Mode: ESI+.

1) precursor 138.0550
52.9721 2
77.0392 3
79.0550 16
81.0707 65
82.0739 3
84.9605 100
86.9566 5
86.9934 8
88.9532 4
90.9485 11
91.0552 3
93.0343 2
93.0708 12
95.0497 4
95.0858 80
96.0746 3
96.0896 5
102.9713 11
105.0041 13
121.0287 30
Composition C7H8NO2+; not identified further. Much of the strong signal is not assigned to this ion. RT = 0.5 min

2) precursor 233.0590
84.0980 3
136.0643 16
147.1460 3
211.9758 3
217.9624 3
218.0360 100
Formula candidates: C11H10ClN4+ 0.17. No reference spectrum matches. RT = 0.9 min

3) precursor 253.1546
77.0392 4 C6H5+
79.0550 10 C6H7+
87.0925 100 C4H11N2+
95.0498 4
107.0501 72 C7H7O+
108.0532 2
121.0650 23 C8H9O+
125.0607 5 C7H9O2+
135.0443 77 C8H7O2+
137.0607 6 C8H9O2+
149.0599 34 C9H9O2+
167.0704 33 C9H11O3+
Tentatively 4-[(1S)-2-hydroxy-1-piperazin-1-ylethyl]-2-methoxyphenol, COc1cc(C(CO)N2CCNCC2)ccc1O (C13H20N2O3, [M+H]+). Likely class: Phenols. Estimated probability 0.57. RT = 1.1 min.
Candidates for C13H20N2O3 [M+H]+, with the chance of each: 4-[(1S)-2-hydroxy-1-piperazin-1-ylethyl]-2-methoxyphenol, COc1cc(C(CO)N2CCNCC2)ccc1O (0.57); 5-[(1S)-2-hydroxy-1-piperazin-1-ylethyl]-2-methoxyphenol, COc1ccc(C(CO)N2CCNCC2)cc1O (0.04); something else (0.39)

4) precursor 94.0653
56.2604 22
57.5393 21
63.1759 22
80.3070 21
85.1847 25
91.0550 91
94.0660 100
Ion formula probably C6H8N+. Possibly formed in the source. Much of the strong signal is not assigned to this ion. RT = 1.3 min

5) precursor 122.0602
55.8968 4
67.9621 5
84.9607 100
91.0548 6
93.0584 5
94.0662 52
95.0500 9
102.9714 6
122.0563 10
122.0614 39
C7H8NO+; most likely C7H7NO as [M+H]+. No structure assigned. Much of the strong signal is not assigned to this ion. RT = 1.3 min

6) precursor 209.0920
107.0612 3
121.0771 9 C7H9N2+
122.0841 18 C7H10N2+•
123.0689 6
137.1086 8 C8H13N2+
148.0768 3
150.0789 100 C8H10N2O+•
165.1033 3
C10H13N2O3+; most likely C10H12N2O3 as [M+H]+. No structure assigned. Estimated probability 0.87. RT = 2.2 min

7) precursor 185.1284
56.9486 5
65.9931 6
82.0656 17 C5H8N+
84.0814 10 C5H10N+
84.1184 5
94.0657 9 C6H8N+
112.0763 11 C6H10NO+
116.9730 28
117.9807 11
140.0715 9 C7H10NO2+
185.1289 100 precursor
C9H17N2O2+; most likely C9H16N2O2 as [M+H]+. No structure assigned. Estimated probability 0.89. RT = 3.3 min.
Candidates for C9H16N2O2 [M+H]+, with the chance of each: CN(C)C(=O)C12CNCC1COC2 (0.04); N,N-dimethyl-2-oxo-2-piperidin-4-ylacetamide, CN(C)C(=O)C(=O)C1CCNCC1 (0.03); N-(2-oxopropyl)piperidine-4-carboxamide, CC(=O)CNC(=O)C1CCNCC1 (0.03); something else (0.90)

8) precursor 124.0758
50.0552 2
80.0503 10 C5H6N+
81.0580 11
90.9485 11
94.0843 3
95.0495 36 C6H7O+
96.0817 18 C6H10N+
105.0043 4
105.0457 6
108.9592 4
124.0768 100 precursor
C7H10NO+; most likely C7H9NO as [M+H]+. No structure assigned. Estimated probability 0.87. RT = 3.7 min

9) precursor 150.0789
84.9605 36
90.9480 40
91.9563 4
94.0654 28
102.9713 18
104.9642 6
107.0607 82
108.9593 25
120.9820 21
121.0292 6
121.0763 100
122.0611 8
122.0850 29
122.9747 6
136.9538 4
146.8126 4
Losses from the precursor: CO to 122.0850. Small ions: 121.0763 C7H9N2+, 107.0607 C6H7N2+, 94.0654 C6H8N+. No confident formula. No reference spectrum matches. RT = 3.8 min

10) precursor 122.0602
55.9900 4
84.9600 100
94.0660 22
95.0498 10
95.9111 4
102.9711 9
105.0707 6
C7H8NO+; most likely C7H7NO as [M+H]+. No structure assigned. Much of the strong signal is not assigned to this ion. RT = 4.1 min

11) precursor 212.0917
79.9283 5
84.1159 5
94.0657 11 C6H8N+
122.0609 9 C7H8NO+
122.9552 5
150.0553 100 C8H8NO2+
165.8332 5
167.0354 5
176.9247 6
C10H14NO4+; most likely C10H13NO4 as [M+H]+. No structure assigned. Estimated probability 0.89. RT = 4.1 min

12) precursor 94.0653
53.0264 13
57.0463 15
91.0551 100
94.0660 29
Ion formula probably C6H8N+. Much of the strong signal is not assigned to this ion. RT = 4.1 min

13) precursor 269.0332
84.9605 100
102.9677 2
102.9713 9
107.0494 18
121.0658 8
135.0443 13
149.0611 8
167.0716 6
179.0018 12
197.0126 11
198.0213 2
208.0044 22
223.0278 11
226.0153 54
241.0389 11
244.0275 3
Losses from the precursor: CO to 241.0389, CH2O2 to 223.0278. Small ions: 107.0494 C7H7O+. No confident formula. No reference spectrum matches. RT = 4.3 min

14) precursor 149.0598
84.9605 100
89.0392 2
91.0551 64 C7H7+
95.0495 18 C6H7O+
102.9713 9
105.0456 3
106.0423 7
121.0294 5 C7H5O2+
121.0405 3
121.0650 84 C8H9O+
149.0612 2 precursor
Composition C9H9O2+; not identified further. Estimated probability 0.98. RT = 4.3 min.
Candidates, with the chance of each: 3-Methoxyphenylacetic acid, COc1cccc(CC(=O)O)c1 as [M+H-H2O]+ (0.21); 4-cyclopropylcyclohexa-3,5-diene-1,2-dione, O=C1C=CC(C2CC2)=CC1=O as [M+H]+ (0.07); 1,3-dihydro-2-benzofuran-1-carbaldehyde, O=CC1OCc2ccccc21 as [M+H]+ (0.03); something else (0.69)

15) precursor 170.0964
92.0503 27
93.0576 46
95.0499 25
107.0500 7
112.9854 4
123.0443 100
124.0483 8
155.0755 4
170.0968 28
Composition C12H12N+; not identified further. Much of the strong signal is not assigned to this ion. RT = 4.3 min

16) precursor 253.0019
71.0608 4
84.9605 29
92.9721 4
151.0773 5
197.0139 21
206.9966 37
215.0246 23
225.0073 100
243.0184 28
Reads as metal adduct ion. Estimated probability 0.79. RT = 4.3 min

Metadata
Acquired on: Thermo Fusion
Run type: standard
Material: metabolite standards
Data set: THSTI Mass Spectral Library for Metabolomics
